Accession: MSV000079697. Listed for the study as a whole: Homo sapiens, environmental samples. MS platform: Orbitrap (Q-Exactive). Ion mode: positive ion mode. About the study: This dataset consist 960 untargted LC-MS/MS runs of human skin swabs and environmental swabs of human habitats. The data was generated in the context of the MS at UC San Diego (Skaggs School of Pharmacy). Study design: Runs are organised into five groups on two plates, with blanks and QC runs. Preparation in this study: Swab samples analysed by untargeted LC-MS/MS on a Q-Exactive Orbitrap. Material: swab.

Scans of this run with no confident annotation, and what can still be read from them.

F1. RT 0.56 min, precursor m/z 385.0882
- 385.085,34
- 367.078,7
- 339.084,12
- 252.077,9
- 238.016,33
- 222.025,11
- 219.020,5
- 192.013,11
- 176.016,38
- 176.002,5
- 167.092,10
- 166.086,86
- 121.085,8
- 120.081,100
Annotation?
Mass differences fit CH2O2 to 339.084. Fragments with one fitting formula: 120.081 C8H10N+.

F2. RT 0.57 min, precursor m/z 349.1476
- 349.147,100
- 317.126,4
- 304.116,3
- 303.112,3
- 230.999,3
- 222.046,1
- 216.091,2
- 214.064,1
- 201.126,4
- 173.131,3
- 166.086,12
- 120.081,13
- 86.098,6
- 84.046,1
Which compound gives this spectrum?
Fragments with one fitting formula: 120.081 C8H10N+.

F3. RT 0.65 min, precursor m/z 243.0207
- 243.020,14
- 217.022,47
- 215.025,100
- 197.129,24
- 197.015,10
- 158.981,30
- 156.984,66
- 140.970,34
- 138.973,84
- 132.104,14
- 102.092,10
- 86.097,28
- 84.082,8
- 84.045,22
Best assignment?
Mass differences fit CO to 215.025. Fragments with one fitting formula: 84.045 C4H6NO+.

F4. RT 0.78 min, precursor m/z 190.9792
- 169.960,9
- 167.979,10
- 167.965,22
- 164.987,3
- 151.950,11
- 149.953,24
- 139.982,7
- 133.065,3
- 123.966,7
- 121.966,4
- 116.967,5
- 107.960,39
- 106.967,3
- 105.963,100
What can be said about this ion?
Reads as inorganic or metal-containing ion. Estimated probability 0.80.

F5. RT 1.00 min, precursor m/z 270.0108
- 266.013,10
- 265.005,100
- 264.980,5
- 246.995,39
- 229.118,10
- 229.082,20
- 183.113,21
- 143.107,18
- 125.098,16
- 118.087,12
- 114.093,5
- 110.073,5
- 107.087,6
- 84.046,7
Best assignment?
No confident match or formula.

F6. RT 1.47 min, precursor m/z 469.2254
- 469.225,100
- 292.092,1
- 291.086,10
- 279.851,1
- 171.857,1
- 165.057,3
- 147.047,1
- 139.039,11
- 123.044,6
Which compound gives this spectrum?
Fragments with one fitting formula: 139.039 C7H7O3+, 123.044 C7H7O2+.

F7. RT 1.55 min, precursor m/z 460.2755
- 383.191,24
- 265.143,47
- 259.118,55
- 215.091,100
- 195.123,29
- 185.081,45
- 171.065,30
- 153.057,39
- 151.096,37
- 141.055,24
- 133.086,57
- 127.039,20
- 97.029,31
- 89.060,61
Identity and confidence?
Fragments with one fitting formula: 141.055 C7H9O3+, 133.086 C6H13O3+, 127.039 C6H7O3+, 97.029 C5H5O2+, 89.060 C4H9O2+.

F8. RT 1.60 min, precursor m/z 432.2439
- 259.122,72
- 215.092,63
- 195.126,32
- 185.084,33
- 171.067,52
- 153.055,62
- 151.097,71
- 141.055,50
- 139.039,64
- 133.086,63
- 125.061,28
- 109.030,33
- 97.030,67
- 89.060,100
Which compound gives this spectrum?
Fragments with one fitting formula: 153.055 C8H9O3+, 141.055 C7H9O3+, 139.039 C7H7O3+, 133.086 C6H13O3+, 89.060 C4H9O2+.
